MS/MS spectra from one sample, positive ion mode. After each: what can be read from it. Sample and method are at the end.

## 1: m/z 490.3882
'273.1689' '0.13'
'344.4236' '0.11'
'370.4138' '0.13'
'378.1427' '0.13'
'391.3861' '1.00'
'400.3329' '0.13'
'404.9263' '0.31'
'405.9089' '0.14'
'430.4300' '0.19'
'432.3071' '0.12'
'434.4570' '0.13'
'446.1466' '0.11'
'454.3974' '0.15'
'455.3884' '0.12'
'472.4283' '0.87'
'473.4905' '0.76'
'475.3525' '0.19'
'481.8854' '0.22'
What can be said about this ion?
Best ion formula, uncertain: C30H52NO4+. Some main peaks are unassigned, so the spectrum may be mixed. Elutes at 32.5 min.

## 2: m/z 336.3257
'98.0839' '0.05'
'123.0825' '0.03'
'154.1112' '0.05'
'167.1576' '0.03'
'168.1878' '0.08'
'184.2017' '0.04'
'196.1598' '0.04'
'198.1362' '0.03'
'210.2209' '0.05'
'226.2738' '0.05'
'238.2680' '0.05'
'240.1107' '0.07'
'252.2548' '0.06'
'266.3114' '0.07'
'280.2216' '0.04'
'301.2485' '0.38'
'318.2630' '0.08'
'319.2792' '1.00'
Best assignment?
Best ion formula, uncertain: C22H42NO+. This scan alone may not settle the call. Elutes at 32.7 min.

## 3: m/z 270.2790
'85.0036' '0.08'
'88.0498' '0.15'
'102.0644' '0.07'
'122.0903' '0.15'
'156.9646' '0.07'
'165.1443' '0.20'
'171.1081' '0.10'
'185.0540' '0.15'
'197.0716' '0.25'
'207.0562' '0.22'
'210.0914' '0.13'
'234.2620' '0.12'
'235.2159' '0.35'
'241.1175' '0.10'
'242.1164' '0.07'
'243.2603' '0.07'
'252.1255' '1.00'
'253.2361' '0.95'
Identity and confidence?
Best ion formula, uncertain: C17H36NO+. This scan alone may not settle the call. Some main peaks are unassigned, so the spectrum may be mixed. Elutes at 32.1 min.

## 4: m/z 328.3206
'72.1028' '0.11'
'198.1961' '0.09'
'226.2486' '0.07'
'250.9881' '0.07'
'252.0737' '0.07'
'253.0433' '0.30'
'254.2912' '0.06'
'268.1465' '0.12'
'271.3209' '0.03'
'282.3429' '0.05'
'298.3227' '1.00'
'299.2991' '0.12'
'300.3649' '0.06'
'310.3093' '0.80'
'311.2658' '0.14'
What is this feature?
Candidate ion formulas, none certain: C20H42NO2+ (29% of fragment height). The first would be C20H41NO2 as [M+H]+. Precursor loses H2O to 310.3093. Elutes at 32.6 min.

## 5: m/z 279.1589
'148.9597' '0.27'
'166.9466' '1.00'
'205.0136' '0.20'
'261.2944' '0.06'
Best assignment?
The ion is C16H23O4+. This scan alone may not settle the call. Some main peaks are unassigned, so the spectrum may be mixed. Elutes at 32.3 min.

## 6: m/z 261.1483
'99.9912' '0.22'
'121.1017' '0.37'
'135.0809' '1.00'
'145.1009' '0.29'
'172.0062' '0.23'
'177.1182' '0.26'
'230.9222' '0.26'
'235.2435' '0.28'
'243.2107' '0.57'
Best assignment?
Best ion formula, uncertain: C16H21O3+. Elutes at 32.3 min.

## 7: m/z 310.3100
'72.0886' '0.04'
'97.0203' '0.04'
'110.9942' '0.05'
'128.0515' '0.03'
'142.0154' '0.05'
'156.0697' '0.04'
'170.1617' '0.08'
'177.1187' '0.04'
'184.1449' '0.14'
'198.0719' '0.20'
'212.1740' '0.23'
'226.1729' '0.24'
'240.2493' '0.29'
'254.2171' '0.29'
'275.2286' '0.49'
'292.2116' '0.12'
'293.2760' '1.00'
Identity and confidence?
Best ion formula, uncertain: C20H40NO+. This scan alone may not settle the call. Some main peaks are unassigned, so the spectrum may be mixed. Elutes at 32.8 min.

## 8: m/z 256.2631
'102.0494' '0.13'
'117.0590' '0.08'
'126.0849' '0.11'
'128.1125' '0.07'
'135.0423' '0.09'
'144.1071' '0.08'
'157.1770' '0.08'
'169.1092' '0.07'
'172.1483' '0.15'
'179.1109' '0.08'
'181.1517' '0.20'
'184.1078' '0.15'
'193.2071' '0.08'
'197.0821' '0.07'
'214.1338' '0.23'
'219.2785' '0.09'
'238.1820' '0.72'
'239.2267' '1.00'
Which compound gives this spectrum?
Best ion formula, uncertain: C16H34NO+. Some main peaks are unassigned, so the spectrum may be mixed. Elutes at 32.4 min.

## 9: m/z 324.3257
'95.0852' '0.12' [C7H11+]
'97.1009' '0.16' [C7H13+]
'100.0757' '0.06' [C5H10NO+]
'109.1011' '0.11' [C8H13+]
'111.1166' '0.09' [C8H15+]
'114.0912' '0.11' [C6H12NO+]
'121.1011' '0.08' [C9H13+]
'128.1068' '0.08' [C7H14NO+]
'135.1165' '0.09' [C10H15+]
'142.1222' '0.05' [C8H16NO+]
'149.1324' '0.09' [C11H17+]
'153.1271' '0.06' [C10H17O+]
'163.1478' '0.08' [C12H19+]
'170.1539' '0.06' [C10H20NO+]
'184.1694' '0.05' [C11H22NO+]
'289.2885' '0.15' [C21H37+ (loss of H2O + NH3)]
'307.2994' '0.09' [C21H39O+ (loss of NH3)]
'324.3257' '1.00' [C21H42NO+ (precursor)]
Which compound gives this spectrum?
Likely formula C21H41NO ([M+H]+, ion C21H42NO+). Likely class: Fatty Acyls. Confidence 0.93. Elutes at 32.2 min.

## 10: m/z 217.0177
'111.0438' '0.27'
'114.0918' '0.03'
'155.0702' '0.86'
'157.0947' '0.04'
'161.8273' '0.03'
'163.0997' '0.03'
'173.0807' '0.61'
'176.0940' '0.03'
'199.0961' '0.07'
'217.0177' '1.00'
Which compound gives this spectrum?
Small ions: 111.0438 C6H7O2+. Elutes at 32.8 min.

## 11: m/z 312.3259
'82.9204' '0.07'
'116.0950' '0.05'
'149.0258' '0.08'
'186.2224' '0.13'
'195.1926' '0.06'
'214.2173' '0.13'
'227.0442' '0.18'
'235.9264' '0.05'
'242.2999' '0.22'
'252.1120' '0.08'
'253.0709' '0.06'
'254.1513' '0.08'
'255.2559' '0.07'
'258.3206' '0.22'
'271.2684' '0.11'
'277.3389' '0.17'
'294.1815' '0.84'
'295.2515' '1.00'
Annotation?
Best ion formula, uncertain: C20H42NO+. This scan alone may not settle the call. Elutes at 32.6 min.

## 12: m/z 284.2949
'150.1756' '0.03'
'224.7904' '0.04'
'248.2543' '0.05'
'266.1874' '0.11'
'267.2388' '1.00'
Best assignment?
Best ion formula, uncertain: C18H38NO+. Some main peaks are unassigned, so the spectrum may be mixed. Elutes at 32.5 min.

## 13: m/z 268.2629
'95.0852' '0.07' [C7H11+]
'97.1008' '0.11' [C7H13+]
'100.0753' '0.05' [C5H10NO+]
'109.1009' '0.05' [C8H13+]
'111.1165' '0.08' [C8H15+]
'114.0911' '0.08' [C6H12NO+]
'121.1009' '0.07' [C9H13+]
'123.1167' '0.06' [C9H15+]
'128.1068' '0.08' [C7H14NO+]
'128.9534' '0.11'
'135.1167' '0.09' [C10H15+]
'149.1322' '0.08'
'163.1481' '0.07'
'227.9252' '0.16'
'233.2263' '0.21' [C17H29+ (loss of H2O + NH3)]
'237.9211' '0.09'
'251.2370' '0.17' [C17H31O+ (loss of NH3)]
'268.2631' '1.00' [C17H34NO+ (precursor)]
Which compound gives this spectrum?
Likely the lipid FA 17:1 amide (C17H33NO, [M+H]+). Confidence 0.79. Elutes at 32.6 min.

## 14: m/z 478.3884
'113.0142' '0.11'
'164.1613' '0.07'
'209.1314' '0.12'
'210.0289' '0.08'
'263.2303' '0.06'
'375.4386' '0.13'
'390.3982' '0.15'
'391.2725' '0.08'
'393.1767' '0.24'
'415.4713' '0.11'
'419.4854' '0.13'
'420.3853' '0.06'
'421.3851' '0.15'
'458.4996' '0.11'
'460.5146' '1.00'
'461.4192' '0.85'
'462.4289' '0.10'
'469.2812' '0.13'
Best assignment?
Best ion formula, uncertain: C29H52NO4+. Some main peaks are unassigned, so the spectrum may be mixed. Elutes at 32.4 min.

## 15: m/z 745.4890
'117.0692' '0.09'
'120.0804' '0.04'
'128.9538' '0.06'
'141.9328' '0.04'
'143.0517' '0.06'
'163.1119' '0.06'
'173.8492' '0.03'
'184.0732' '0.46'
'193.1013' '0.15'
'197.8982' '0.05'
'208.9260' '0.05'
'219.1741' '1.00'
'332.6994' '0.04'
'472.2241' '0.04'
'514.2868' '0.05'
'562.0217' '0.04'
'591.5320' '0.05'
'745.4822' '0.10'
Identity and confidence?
Small ions: 163.1119 C11H15O+, 117.0692 C9H9+. Elutes at 32.0 min.

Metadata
Organism: Homo sapiens
Acquired on: LTQ Orbitrap Velos
This injection: material: Calu-3 2B4 cells; method: lipidomics, positive mode; time: 18 hours; treatment: MERS-CoV delta4b mutant infection
Study: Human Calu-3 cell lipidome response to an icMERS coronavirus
